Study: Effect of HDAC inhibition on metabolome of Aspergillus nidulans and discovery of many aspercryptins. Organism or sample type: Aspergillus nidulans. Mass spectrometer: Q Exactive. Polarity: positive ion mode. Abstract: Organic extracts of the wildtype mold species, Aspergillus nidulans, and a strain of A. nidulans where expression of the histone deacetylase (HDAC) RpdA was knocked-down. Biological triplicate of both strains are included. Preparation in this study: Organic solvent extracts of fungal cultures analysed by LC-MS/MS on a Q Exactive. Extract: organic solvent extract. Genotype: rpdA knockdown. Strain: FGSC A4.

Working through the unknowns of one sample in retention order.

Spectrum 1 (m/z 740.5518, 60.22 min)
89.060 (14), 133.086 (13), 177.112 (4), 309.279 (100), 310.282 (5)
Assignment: Ion C38H78NO12+, likely [M+NH4]+ of C38H74O12; structure open.

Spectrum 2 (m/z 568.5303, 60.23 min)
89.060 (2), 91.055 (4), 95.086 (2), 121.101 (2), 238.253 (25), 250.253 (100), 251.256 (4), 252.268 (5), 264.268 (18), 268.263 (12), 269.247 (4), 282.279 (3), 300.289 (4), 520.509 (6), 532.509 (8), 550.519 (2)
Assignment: Ion formula C35H70NO4+; adduct and structure open.

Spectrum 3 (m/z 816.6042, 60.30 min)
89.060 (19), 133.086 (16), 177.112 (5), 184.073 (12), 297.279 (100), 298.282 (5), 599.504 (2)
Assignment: Ion C41H86NO14+, likely [M+NH4]+ of C41H82O14; structure open.
Annotated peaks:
- 297.279: C19H37O2+
- 184.073: C9H12O4+•
- 177.112: C8H17O4+
- 133.086: C6H13O3+
- 89.060: C4H9O2+
Structure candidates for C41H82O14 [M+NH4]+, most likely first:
- 0.19 CCCCCCCCCCCCCCCCC(=O)OCCOCCOCCOCCOCCOCCOCCOCCOCCOCCOCCOCCO (in silico)
- 0.81 something else

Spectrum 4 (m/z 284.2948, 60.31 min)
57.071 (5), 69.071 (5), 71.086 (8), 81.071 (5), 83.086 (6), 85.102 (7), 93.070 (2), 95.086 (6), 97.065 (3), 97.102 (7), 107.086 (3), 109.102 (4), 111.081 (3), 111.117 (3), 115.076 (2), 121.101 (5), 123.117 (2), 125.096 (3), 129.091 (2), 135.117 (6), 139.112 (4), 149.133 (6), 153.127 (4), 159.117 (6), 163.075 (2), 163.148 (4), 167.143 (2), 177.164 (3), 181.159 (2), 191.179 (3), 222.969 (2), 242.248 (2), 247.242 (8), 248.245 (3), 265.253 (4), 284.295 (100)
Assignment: Ion C18H38NO+, likely [M+H]+ of C18H37NO; structure open.
Annotated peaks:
- 284.295: precursor
- 153.127: C10H17O+
- 149.133: C11H17+
- 139.112: C9H15O+
- 135.117: C10H15+
- 125.096: C8H13O+
- 123.117: C9H15+
- 121.101: C9H13+
- 111.117: C8H15+
- 111.081: C7H11O+
- 109.102: C8H13+
- 107.086: C8H11+
- 97.102: C7H13+
- 97.065: C6H9O+
- 95.086: C7H11+
- 93.070: C7H9+
- 85.102: C6H13+
- 83.086: C6H11+
- 81.071: C6H9+
- 71.086: C5H11+
- 69.071: C5H9+
- 57.071: C4H9+

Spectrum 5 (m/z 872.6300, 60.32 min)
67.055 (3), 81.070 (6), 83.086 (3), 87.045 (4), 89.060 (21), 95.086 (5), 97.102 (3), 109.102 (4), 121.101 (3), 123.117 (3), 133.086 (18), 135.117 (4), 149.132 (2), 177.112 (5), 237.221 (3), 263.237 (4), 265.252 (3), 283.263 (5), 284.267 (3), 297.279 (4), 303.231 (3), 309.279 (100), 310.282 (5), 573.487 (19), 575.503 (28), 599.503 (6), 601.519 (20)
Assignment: By mass alone: 133.086 C6H13O3+, 95.086 C7H11+, 89.060 C4H9O2+, 81.070 C6H9+. No confident formula. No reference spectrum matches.

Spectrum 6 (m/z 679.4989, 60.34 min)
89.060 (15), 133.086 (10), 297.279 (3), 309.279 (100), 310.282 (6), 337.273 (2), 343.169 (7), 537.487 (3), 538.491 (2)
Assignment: Best ion formula, uncertain: C36H71O11+. This ion alone may not settle the call.

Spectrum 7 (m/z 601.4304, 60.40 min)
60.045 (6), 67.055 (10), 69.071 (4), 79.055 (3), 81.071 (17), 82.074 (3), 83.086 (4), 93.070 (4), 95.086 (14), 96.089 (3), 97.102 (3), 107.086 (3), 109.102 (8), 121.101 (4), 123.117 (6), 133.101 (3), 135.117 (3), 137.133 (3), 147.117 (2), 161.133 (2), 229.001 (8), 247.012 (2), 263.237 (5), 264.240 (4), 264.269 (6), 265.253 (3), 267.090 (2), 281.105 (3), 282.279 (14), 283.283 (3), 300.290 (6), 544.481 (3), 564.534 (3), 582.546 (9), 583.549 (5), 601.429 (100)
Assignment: By mass alone: 161.133 C12H17+, 147.117 C11H15+, 137.133 C10H17+, 135.117 C10H15+, 133.101 C10H13+, 123.117 C9H15+, 121.101 C9H13+, 109.102 C8H13+, 107.086 C8H11+, 97.102 C7H13+, 95.086 C7H11+, 93.070 C7H9+, 83.086 C6H11+, 81.071 C6H9+, 79.055 C6H7+, 69.071 C5H9+, 67.055 C5H7+. No confident formula. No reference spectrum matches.

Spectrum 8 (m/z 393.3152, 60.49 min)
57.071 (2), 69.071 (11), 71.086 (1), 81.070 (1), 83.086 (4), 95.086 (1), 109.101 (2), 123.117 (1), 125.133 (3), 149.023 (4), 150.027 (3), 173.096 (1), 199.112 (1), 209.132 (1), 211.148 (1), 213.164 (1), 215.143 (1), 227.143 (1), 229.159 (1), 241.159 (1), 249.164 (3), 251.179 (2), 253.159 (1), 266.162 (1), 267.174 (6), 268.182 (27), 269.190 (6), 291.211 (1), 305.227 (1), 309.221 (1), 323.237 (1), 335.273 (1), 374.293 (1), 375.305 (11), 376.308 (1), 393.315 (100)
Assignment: Best ion formula, uncertain: C28H41O+. A better scan would help confirm this.

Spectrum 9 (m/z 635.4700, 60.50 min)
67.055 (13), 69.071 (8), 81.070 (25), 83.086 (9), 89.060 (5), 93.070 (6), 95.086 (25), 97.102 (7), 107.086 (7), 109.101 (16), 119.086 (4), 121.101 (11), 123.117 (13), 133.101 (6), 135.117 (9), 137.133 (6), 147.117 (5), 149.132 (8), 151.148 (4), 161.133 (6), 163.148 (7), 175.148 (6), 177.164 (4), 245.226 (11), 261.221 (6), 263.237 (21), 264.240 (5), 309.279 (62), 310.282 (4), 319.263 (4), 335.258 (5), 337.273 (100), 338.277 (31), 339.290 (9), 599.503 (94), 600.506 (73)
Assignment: By mass alone: 161.133 C12H17+, 149.132 C11H17+, 147.117 C11H15+, 137.133 C10H17+, 135.117 C10H15+, 133.101 C10H13+, 123.117 C9H15+, 121.101 C9H13+, 109.101 C8H13+, 107.086 C8H11+, 97.102 C7H13+, 95.086 C7H11+, 93.070 C7H9+, 83.086 C6H11+, 81.070 C6H9+, 69.071 C5H9+, 67.055 C5H7+. No confident formula. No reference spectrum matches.

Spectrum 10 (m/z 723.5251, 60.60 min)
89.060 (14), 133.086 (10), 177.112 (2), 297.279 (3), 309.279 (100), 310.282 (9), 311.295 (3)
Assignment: Ion formula C38H75O12+; adduct and structure open.

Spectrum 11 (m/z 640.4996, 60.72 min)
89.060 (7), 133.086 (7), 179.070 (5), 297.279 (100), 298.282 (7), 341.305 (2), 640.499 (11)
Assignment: Ion C33H70NO10+, likely [M+NH4]+ of C33H66O10; structure open.
Annotated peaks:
- 640.499: precursor
- 297.279: C19H37O2+
- 179.070: C10H11O3+
- 133.086: C6H13O3+
- 89.060: C4H9O2+
Structure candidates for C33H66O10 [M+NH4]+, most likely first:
- 0.20 CCCCCCCCCCCCCCCCC(=O)OCCOCCOCCOCCOCCOCCOCCOCCO (in silico)
- 0.80 something else

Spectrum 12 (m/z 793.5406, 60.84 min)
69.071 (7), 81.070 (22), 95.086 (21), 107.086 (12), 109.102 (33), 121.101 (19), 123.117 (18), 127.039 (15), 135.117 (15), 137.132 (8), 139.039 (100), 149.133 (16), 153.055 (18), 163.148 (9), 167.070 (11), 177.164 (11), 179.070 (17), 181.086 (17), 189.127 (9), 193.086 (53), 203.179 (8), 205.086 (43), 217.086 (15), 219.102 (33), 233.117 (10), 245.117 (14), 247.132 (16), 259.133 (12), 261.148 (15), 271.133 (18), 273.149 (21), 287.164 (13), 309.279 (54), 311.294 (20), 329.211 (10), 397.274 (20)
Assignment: By mass alone: 163.148 C12H19+, 149.133 C11H17+, 139.039 C7H7O3+, 137.132 C10H17+, 135.117 C10H15+, 127.039 C6H7O3+, 123.117 C9H15+, 121.101 C9H13+, 109.102 C8H13+, 107.086 C8H11+, 95.086 C7H11+, 81.070 C6H9+, 69.071 C5H9+. No confident formula. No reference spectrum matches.

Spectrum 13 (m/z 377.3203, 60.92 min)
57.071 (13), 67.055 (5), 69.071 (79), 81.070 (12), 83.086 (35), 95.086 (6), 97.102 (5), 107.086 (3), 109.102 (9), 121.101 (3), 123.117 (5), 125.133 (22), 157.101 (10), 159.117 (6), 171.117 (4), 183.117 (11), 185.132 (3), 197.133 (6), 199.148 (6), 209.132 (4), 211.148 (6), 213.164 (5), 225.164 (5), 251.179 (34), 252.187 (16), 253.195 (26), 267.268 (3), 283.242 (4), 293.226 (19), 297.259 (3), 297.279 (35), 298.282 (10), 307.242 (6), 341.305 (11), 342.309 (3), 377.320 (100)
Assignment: Ion C28H41+, likely [M+H-2H2O]+ of C28H44O2; structure open.
Annotated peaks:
- 377.320: precursor
- 307.242: C23H31+ loss of C5H10
- 297.259: C22H33+ loss of C6H8
- 253.195: C19H25+
- 252.187: C19H24+•
- 251.179: C19H23+
- 225.164: C17H21+
- 213.164: C16H21+
- 211.148: C16H19+
- 209.132: C16H17+
- 199.148: C15H19+
- 197.133: C15H17+
- 185.132: C14H17+
- 183.117: C14H15+
- 171.117: C13H15+
- 159.117: C12H15+
- 157.101: C12H13+
- 125.133: C9H17+
- 123.117: C9H15+
- 121.101: C9H13+
- 109.102: C8H13+
- 107.086: C8H11+
- 97.102: C7H13+
- 95.086: C7H11+
- 83.086: C6H11+
- 81.070: C6H9+
- 69.071: C5H9+
- 67.055: C5H7+
- 57.071: C4H9+
Structure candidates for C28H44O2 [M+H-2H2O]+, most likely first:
- 0.15 5,6-Epoxyergosterol, CC(C)C(C)C=CC(C)C1CCC2C3=CC4OC45CC(O)CCC5(C)C3CCC21C
- 0.04 CC(C)C(C)C=CC(C)C1CCC2C3=CCC4(O)CC(O)CCC4(C)C3=CCC21C (in silico)
- 0.04 CC(C)C(C)C=CC(C)C1CCC2C3=CC(O)C4=CC(O)CCC4(C)C3CCC21C (in silico)
- 0.77 something else

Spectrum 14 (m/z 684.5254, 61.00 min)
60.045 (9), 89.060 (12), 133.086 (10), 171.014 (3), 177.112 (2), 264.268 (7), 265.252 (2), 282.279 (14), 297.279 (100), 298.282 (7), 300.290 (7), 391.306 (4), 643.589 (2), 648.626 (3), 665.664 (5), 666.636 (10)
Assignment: Ion C35H74NO11+, likely [M+NH4]+ of C35H70O11; structure open.

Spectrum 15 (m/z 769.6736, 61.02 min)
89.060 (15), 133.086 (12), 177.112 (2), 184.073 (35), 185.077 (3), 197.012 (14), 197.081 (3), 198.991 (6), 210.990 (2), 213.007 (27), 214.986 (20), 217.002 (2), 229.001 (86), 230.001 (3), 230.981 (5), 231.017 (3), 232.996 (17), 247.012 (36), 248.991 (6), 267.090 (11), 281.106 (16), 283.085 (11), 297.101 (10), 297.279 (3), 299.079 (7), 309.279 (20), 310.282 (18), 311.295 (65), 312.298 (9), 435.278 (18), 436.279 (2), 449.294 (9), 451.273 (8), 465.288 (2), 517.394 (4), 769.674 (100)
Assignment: By mass alone: 133.086 C6H13O3+, 89.060 C4H9O2+. No confident formula. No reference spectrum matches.

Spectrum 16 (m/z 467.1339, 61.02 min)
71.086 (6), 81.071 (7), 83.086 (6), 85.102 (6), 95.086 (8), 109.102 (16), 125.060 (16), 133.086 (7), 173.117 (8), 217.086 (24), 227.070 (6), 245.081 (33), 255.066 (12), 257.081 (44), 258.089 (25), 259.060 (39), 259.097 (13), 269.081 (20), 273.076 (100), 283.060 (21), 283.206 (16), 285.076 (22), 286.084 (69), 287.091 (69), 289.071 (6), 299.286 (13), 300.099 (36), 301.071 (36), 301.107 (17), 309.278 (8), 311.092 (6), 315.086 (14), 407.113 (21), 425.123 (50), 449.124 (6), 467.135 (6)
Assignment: Ion formula C25H23O9+; adduct and structure open.
Annotated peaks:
- 467.135: precursor
- 449.124: C25H21O8+ loss of H2O
- 425.123: C23H21O8+ loss of C2H2O
- 407.113: C23H19O7+ loss of C2H4O2
- 311.092: C18H15O5+
- 301.071: C16H13O6+
- 289.071: C15H13O6+
- 286.084: C16H14O5+•
- 285.076: C16H13O5+
- 283.060: C16H11O5+
- 259.097: C15H15O4+
- 259.060: C14H11O5+
- 258.089: C15H14O4+•
- 255.066: C15H11O4+
- 245.081: C14H13O4+
- 227.070: C14H11O3+
- 217.086: C13H13O3+
- 133.086: C6H13O3+
- 125.060: C7H9O2+
- 109.102: C8H13+
- 95.086: C7H11+
- 85.102: C6H13+
- 83.086: C6H11+
- 81.071: C6H9+
- 71.086: C5H11+
